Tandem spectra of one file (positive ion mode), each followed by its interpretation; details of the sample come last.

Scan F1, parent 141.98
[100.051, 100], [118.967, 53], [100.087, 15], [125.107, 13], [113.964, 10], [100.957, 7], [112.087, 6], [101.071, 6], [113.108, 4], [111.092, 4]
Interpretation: Formula: undetermined. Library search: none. Elutes at 9.6 min.

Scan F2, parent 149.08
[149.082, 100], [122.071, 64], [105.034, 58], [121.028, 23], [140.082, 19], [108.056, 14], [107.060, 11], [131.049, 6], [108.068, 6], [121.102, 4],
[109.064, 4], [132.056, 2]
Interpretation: Formula: undetermined. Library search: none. Elutes at 9.6 min.

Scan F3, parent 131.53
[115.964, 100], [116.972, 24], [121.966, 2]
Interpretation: Reads as inorganic or metal-containing ion. Estimated probability 0.80. Elutes at 9.6 min.

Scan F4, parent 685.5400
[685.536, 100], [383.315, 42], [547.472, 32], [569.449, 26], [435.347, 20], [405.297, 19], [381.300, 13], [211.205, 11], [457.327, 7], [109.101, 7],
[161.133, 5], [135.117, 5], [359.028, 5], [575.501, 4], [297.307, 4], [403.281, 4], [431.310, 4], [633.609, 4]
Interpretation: By mass alone: 135.117 C10H15+, 109.101 C8H13+. Formula: undetermined. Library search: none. Elutes at 9.6 min.

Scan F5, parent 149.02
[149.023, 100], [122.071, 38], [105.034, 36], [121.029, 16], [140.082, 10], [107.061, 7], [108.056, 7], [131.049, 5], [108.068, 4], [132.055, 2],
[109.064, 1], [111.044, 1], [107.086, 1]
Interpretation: Formula: undetermined. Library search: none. Elutes at 9.6 min.

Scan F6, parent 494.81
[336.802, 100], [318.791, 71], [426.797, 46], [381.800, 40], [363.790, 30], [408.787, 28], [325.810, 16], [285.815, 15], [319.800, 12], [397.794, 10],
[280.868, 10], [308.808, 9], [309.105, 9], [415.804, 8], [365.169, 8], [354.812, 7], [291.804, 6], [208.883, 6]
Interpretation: Reads as inorganic or metal-containing ion. Estimated probability 0.80. Elutes at 9.6 min.

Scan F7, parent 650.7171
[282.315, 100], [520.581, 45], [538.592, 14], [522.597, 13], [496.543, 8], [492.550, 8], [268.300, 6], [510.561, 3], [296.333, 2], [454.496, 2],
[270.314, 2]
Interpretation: Formula: undetermined. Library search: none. Elutes at 9.6 min.

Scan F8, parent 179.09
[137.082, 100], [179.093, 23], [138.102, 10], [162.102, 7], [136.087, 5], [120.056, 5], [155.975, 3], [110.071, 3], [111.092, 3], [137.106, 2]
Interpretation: By mass alone: 137.082 C6H9N4+. Formula: undetermined. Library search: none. Elutes at 9.6 min.

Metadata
Organisms in the study include: Homo sapiens, Felis catus
Acquired on: qExactive
Extract: 70% methanol swab extract
Method: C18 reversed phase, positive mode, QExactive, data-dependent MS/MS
Study: Fermentation Festival Samples GNPS
Accession: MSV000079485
